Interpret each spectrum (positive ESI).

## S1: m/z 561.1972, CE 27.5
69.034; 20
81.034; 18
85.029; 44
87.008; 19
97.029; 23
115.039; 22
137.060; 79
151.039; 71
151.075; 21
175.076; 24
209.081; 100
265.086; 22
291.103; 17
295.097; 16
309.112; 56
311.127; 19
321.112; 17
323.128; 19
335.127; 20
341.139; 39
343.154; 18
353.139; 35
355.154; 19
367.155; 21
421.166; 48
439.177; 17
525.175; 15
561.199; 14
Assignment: Ion C28H33O12+, likely [M+H]+ of C28H32O12; structure open. Confidence 0.84.
Assigned peaks: 561.199 C28H33O12+ (precursor); 439.177 C25H27O7+; 421.166 C25H25O6+; 367.155 C22H23O5+; 355.154 C21H23O5+; 353.139 C21H21O5+; 343.154 C20H23O5+; 341.139 C20H21O5+; 323.128 C20H19O4+; 321.112 C20H17O4+; 309.112 C19H17O4+; 295.097 C18H15O4+; 291.103 C19H15O3+; 265.086 C17H13O3+; 209.081 C11H13O4+; 175.076 C11H11O2+; 151.075 C9H11O2+; 151.039 C8H7O3+; 137.060 C8H9O2+; 115.039 C5H7O3+; 97.029 C5H5O2+; 87.008 C3H3O3+; 85.029 C4H5O2+; 81.034 C5H5O+; 69.034 C4H5O+

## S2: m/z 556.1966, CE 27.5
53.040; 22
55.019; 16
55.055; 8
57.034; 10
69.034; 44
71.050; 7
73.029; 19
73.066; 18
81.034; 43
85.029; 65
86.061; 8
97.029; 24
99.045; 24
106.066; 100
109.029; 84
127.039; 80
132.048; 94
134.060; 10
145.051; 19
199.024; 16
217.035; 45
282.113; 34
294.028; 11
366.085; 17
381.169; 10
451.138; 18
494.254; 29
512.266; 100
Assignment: Small ions: 145.051 C7H5N4+, 127.039 C6H7O3+, 109.029 C6H5O2+, 106.066 C7H8N+, 99.045 C5H7O2+, 97.029 C5H5O2+, 86.061 C4H8NO+. No confident formula. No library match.

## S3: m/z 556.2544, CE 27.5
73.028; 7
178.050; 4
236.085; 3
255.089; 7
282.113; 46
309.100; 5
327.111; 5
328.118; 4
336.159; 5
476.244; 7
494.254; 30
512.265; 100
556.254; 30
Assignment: Losses from the precursor: CO2 to 512.265. Small ions: 73.028 C3H5O2+. No confident formula. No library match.

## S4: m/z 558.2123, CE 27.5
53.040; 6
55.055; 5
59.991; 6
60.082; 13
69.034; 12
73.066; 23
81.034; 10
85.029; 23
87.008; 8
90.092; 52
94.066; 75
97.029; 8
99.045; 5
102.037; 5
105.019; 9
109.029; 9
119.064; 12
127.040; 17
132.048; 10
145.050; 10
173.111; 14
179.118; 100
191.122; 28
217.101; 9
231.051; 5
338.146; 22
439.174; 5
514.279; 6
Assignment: Small ions: 145.050 C6H9O4+, 127.040 C6H7O3+, 109.029 C6H5O2+, 105.019 C3H5O4+, 97.029 C5H5O2+, 94.066 C6H8N+, 90.092 C4H12NO+, 87.008 C3H3O3+, 81.034 C5H5O+. No confident formula. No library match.

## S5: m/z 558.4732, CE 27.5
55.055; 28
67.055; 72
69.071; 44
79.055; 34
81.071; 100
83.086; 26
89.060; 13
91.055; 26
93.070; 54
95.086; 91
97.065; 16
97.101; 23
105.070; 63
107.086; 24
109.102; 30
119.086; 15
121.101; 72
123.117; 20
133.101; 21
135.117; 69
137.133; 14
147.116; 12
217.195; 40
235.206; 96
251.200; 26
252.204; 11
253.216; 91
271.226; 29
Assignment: Tentative composition C32H64NO6+. Confidence 0.57.
Assigned peaks: 253.216 C16H29O2+; 251.200 C16H27O2+; 235.206 C16H27O+; 217.195 C16H25+; 147.116 C11H15+; 137.133 C10H17+; 135.117 C10H15+; 133.101 C10H13+; 123.117 C9H15+; 121.101 C9H13+; 119.086 C9H11+; 109.102 C8H13+; 107.086 C8H11+; 105.070 C8H9+; 97.101 C7H13+; 97.065 C6H9O+; 95.086 C7H11+; 93.070 C7H9+; 91.055 C7H7+; 83.086 C6H11+; 81.071 C6H9+; 79.055 C6H7+; 69.071 C5H9+; 67.055 C5H7+; 55.055 C4H7+

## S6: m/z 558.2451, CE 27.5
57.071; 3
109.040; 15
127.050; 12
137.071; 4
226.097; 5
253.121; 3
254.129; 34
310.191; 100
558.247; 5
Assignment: Small ions: 127.050 C5H7N2O2+, 109.040 C5H5N2O+. Formula candidates: C28H36N3O9+ (score 0.43, explains 93%). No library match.

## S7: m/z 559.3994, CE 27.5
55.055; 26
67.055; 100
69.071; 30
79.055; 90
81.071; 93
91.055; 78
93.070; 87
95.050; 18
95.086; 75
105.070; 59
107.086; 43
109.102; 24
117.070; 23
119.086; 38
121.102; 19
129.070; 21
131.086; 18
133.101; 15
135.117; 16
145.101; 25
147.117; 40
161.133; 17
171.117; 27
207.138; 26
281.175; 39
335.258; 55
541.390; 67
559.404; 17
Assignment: Tentative composition C34H55O6+. Confidence 0.81.
Assigned peaks: 559.404 C34H55O6+ (precursor); 541.390 C34H53O5+; 335.258 C21H35O3+; 281.175 C16H25O4+; 207.138 C13H19O2+; 171.117 C13H15+; 161.133 C12H17+; 147.117 C11H15+; 145.101 C11H13+; 135.117 C10H15+; 133.101 C10H13+; 131.086 C10H11+; 129.070 C10H9+; 121.102 C9H13+; 119.086 C9H11+; 117.070 C9H9+; 109.102 C8H13+; 107.086 C8H11+; 105.070 C8H9+; 95.086 C7H11+; 95.050 C6H7O+; 93.070 C7H9+; 91.055 C7H7+; 81.071 C6H9+; 79.055 C6H7+; 69.071 C5H9+; 67.055 C5H7+; 55.055 C4H7+

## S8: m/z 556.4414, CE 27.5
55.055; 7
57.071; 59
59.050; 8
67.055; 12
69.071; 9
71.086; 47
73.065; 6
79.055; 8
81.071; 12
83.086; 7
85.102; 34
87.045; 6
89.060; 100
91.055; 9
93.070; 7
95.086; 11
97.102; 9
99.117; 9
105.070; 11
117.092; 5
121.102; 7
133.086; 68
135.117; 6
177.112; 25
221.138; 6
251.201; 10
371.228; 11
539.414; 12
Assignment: [M+NH4]+ of C28H58O9; probably Octaethylene glycol monododecyl ether, CCCCCCCCCCCCOCCOCCOCCOCCOCCOCCOCCOCCO or a near isomer. Confidence 0.71.
Assigned peaks: 371.228 C16H35O9+; 251.201 C16H27O2+; 221.138 C10H21O5+; 177.112 C8H17O4+; 135.117 C10H15+; 133.086 C6H13O3+; 121.102 C9H13+; 117.092 C6H13O2+; 105.070 C8H9+; 99.117 C7H15+; 97.102 C7H13+; 95.086 C7H11+; 93.070 C7H9+; 91.055 C7H7+; 89.060 C4H9O2+; 87.045 C4H7O2+; 85.102 C6H13+; 83.086 C6H11+; 81.071 C6H9+; 79.055 C6H7+; 73.065 C4H9O+; 71.086 C5H11+; 69.071 C5H9+; 67.055 C5H7+; 59.050 C3H7O+; 57.071 C4H9+; 55.055 C4H7+
Ranked candidates for C28H58O9 [M+NH4]+: Octaethylene glycol monododecyl ether, CCCCCCCCCCCCOCCOCCOCCOCCOCCOCCOCCOCCO 0.71; not listed 0.29

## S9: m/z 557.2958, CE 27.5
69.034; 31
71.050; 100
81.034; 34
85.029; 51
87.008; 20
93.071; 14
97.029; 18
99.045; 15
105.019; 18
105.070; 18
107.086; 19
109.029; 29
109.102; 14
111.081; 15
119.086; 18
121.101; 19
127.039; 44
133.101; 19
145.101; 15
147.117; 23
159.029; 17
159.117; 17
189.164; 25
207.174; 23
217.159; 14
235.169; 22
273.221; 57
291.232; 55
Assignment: Ion C28H45O11+, likely [M+H]+ of C28H44O11; structure open. Confidence 0.80.
Assigned peaks: 291.232 C19H31O2+; 273.221 C19H29O+; 235.169 C15H23O2+; 217.159 C15H21O+; 207.174 C14H23O+; 189.164 C14H21+; 159.117 C12H15+; 159.029 C6H7O5+; 147.117 C11H15+; 145.101 C11H13+; 133.101 C10H13+; 127.039 C6H7O3+; 121.101 C9H13+; 119.086 C9H11+; 111.081 C7H11O+; 109.102 C8H13+; 109.029 C6H5O2+; 107.086 C8H11+; 105.070 C8H9+; 105.019 C3H5O4+; 99.045 C5H7O2+; 97.029 C5H5O2+; 93.071 C7H9+; 87.008 C3H3O3+; 85.029 C4H5O2+; 81.034 C5H5O+; 71.050 C4H7O+; 69.034 C4H5O+

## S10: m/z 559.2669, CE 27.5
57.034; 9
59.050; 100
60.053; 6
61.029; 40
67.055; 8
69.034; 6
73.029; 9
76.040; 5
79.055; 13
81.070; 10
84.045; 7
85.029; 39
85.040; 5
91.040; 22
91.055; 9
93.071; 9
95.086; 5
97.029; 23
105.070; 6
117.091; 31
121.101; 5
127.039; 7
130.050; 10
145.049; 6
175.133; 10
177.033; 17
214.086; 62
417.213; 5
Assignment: Small ions: 130.050 C5H8NO3+, 127.039 C6H7O3+, 121.101 C9H13+, 117.091 C6H13O2+, 105.070 C8H9+, 97.029 C5H5O2+, 93.071 C7H9+, 91.055 C7H7+, 91.040 C3H7O3+, 85.040 C3H5N2O+, 85.029 C4H5O2+, 81.070 C6H9+. No confident formula. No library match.

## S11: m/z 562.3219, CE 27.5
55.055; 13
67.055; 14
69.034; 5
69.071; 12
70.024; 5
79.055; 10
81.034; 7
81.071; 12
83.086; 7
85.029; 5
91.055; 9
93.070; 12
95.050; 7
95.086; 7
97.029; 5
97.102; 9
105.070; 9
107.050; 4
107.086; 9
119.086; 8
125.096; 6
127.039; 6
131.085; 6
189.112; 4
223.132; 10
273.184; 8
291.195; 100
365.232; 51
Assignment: Ion C27H48NO11+, likely [M+NH4]+ of C27H44O11; structure open. Confidence 0.87.
Assigned peaks: 365.232 C21H33O5+; 291.195 C18H27O3+; 223.132 C13H19O3+; 189.112 C9H17O4+; 131.085 C10H11+; 127.039 C6H7O3+; 125.096 C8H13O+; 119.086 C9H11+; 107.086 C8H11+; 107.050 C7H7O+; 105.070 C8H9+; 97.102 C7H13+; 97.029 C5H5O2+; 95.086 C7H11+; 95.050 C6H7O+; 93.070 C7H9+; 91.055 C7H7+; 85.029 C4H5O2+; 83.086 C6H11+; 81.071 C6H9+; 81.034 C5H5O+; 79.055 C6H7+; 69.071 C5H9+; 69.034 C4H5O+; 67.055 C5H7+; 55.055 C4H7+

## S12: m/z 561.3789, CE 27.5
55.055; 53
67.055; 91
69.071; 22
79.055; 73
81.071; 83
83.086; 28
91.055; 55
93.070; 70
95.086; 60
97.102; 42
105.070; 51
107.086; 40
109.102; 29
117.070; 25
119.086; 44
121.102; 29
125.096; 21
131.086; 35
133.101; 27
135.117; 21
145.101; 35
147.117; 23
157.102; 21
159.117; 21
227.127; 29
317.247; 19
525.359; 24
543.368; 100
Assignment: Ion C33H53O7+, likely [M+H]+ of C33H52O7; structure open. Confidence 0.74.
Assigned peaks: 543.368 C33H51O6+; 525.359 C33H49O5+; 227.127 C12H19O4+; 159.117 C12H15+; 157.102 C12H13+; 147.117 C11H15+; 145.101 C11H13+; 135.117 C10H15+; 133.101 C10H13+; 131.086 C10H11+; 125.096 C8H13O+; 121.102 C9H13+; 119.086 C9H11+; 117.070 C9H9+; 109.102 C8H13+; 107.086 C8H11+; 105.070 C8H9+; 97.102 C7H13+; 95.086 C7H11+; 93.070 C7H9+; 91.055 C7H7+; 83.086 C6H11+; 81.071 C6H9+; 79.055 C6H7+; 69.071 C5H9+; 67.055 C5H7+; 55.055 C4H7+

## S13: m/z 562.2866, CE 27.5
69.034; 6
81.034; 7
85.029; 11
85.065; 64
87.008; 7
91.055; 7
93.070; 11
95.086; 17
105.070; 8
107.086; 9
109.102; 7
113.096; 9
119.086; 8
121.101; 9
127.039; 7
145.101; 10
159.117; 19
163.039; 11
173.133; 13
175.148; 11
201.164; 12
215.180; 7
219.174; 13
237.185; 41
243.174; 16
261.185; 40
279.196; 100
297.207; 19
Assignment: Tentative composition C26H44NO12+. Confidence 0.59.
Assigned peaks: 297.207 C17H29O4+; 279.196 C17H27O3+; 261.185 C17H25O2+; 243.174 C17H23O+; 237.185 C15H25O2+; 219.174 C15H23O+; 215.180 C16H23+; 201.164 C15H21+; 175.148 C13H19+; 173.133 C13H17+; 163.039 C9H7O3+; 159.117 C12H15+; 145.101 C11H13+; 127.039 C6H7O3+; 121.101 C9H13+; 119.086 C9H11+; 113.096 C7H13O+; 109.102 C8H13+; 107.086 C8H11+; 105.070 C8H9+; 95.086 C7H11+; 93.070 C7H9+; 91.055 C7H7+; 87.008 C3H3O3+; 85.065 C5H9O+; 85.029 C4H5O2+; 81.034 C5H5O+; 69.034 C4H5O+

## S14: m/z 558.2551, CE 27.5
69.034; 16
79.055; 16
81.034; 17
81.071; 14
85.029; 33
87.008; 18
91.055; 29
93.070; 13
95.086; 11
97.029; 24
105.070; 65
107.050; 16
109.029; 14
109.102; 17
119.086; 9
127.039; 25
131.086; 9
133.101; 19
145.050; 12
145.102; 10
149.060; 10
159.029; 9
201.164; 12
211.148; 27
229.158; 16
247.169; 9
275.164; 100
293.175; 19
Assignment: Tentative composition C26H40NO12+. Confidence 0.59.
Assigned peaks: 293.175 C17H25O4+; 275.164 C17H23O3+; 247.169 C16H23O2+; 229.158 C16H21O+; 211.148 C16H19+; 201.164 C15H21+; 159.029 C6H7O5+; 149.060 C9H9O2+; 145.102 C11H13+; 145.050 C6H9O4+; 133.101 C10H13+; 131.086 C10H11+; 127.039 C6H7O3+; 119.086 C9H11+; 109.102 C8H13+; 109.029 C6H5O2+; 107.050 C7H7O+; 105.070 C8H9+; 97.029 C5H5O2+; 95.086 C7H11+; 93.070 C7H9+; 91.055 C7H7+; 87.008 C3H3O3+; 85.029 C4H5O2+; 81.071 C6H9+; 81.034 C5H5O+; 79.055 C6H7+; 69.034 C4H5O+

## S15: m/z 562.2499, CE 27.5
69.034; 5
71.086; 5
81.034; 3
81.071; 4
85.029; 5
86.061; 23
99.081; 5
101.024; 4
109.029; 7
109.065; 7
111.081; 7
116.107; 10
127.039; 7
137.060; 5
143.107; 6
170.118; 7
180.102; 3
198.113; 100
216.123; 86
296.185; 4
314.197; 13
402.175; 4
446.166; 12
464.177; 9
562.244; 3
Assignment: Formula candidates: C25H40NO13+ (score 0.90, explains 84%); C26H44NO8S2+ (score 0.08, explains 84%). If C25H40NO13+: fragment formulas: 464.177 C19H30NO12+, 446.166 C19H28NO11+, 314.197 C16H28NO5+, 216.123 C10H18NO4+, 198.113 C10H16NO3+, 170.118 C9H16NO2+, 143.107 C8H15O2+, 137.060 C8H9O2+, 127.039 C6H7O3+, 111.081 C7H11O+, 109.065 C7H9O+, 109.029 C6H5O2+, 99.081 C6H11O+, 85.029 C4H5O2+, 81.071 C6H9+, 71.086 C5H11+, 69.034 C4H5O+. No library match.

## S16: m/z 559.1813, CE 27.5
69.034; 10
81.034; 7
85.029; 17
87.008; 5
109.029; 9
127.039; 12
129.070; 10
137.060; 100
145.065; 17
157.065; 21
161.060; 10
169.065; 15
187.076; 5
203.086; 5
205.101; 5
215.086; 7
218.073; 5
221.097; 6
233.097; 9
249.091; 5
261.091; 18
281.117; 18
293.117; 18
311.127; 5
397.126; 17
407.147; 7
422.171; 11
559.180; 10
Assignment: Tentative composition C28H31O12+. Confidence 0.72.
Assigned peaks: 559.180 C28H31O12+ (precursor); 293.117 C19H17O3+; 281.117 C18H17O3+; 261.091 C18H13O2+; 249.091 C17H13O2+; 233.097 C17H13O+; 221.097 C16H13O+; 215.086 C17H11+; 205.101 C16H13+; 203.086 C16H11+; 187.076 C12H11O2+; 169.065 C12H9O+; 161.060 C10H9O2+; 157.065 C11H9O+; 145.065 C10H9O+; 137.060 C8H9O2+; 129.070 C10H9+; 127.039 C6H7O3+; 109.029 C6H5O2+; 87.008 C3H3O3+; 85.029 C4H5O2+; 81.034 C5H5O+; 69.034 C4H5O+

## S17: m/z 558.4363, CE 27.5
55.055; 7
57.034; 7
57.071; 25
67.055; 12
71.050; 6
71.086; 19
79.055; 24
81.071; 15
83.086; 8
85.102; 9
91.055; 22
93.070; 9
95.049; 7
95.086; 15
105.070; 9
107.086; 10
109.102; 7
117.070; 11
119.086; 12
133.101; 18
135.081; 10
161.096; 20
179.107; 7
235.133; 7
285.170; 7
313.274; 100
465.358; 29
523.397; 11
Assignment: Tentative composition C31H60NO7+. This spectrum alone may not be enough to confirm it. Confidence 0.56.
Assigned peaks: 465.358 C28H49O5+; 313.274 C19H37O3+; 285.170 C15H25O5+; 235.133 C14H19O3+; 179.107 C11H15O2+; 161.096 C11H13O+; 135.081 C9H11O+; 133.101 C10H13+; 119.086 C9H11+; 117.070 C9H9+; 109.102 C8H13+; 107.086 C8H11+; 105.070 C8H9+; 95.086 C7H11+; 95.049 C6H7O+; 93.070 C7H9+; 91.055 C7H7+; 85.102 C6H13+; 83.086 C6H11+; 81.071 C6H9+; 79.055 C6H7+; 71.086 C5H11+; 71.050 C4H7O+; 67.055 C5H7+; 57.071 C4H9+; 57.034 C3H5O+; 55.055 C4H7+

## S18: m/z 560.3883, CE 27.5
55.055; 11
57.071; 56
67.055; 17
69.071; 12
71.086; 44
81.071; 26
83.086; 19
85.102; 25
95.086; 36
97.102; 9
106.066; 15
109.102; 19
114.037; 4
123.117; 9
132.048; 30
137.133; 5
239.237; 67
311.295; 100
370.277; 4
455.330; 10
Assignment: Small ions: 123.117 C9H15+, 109.102 C8H13+, 106.066 C7H8N+, 97.102 C7H13+, 95.086 C7H11+, 85.102 C6H13+, 81.071 C6H9+. No confident formula. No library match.

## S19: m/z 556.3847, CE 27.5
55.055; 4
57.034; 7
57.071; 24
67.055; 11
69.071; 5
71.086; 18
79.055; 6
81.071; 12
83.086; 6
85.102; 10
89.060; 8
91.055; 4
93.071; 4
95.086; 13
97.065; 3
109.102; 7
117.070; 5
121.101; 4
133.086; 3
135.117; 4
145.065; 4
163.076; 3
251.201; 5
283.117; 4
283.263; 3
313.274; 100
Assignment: Tentative composition C30H54NO8+. Confidence 0.59.
Assigned peaks: 313.274 C19H37O3+; 251.201 C16H27O2+; 145.065 C10H9O+; 135.117 C10H15+; 121.101 C9H13+; 117.070 C9H9+; 109.102 C8H13+; 95.086 C7H11+; 85.102 C6H13+; 83.086 C6H11+; 81.071 C6H9+; 79.055 C6H7+; 71.086 C5H11+; 69.071 C5H9+; 67.055 C5H7+; 57.071 C4H9+; 57.034 C3H5O+; 55.055 C4H7+

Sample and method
Species named by the depositors: Adiantum capillus-veneris
Instrument: Q Exactive
Data set: Reference metabolome of Adiantum capillus-veneris, several tissues, redundant spectra removed
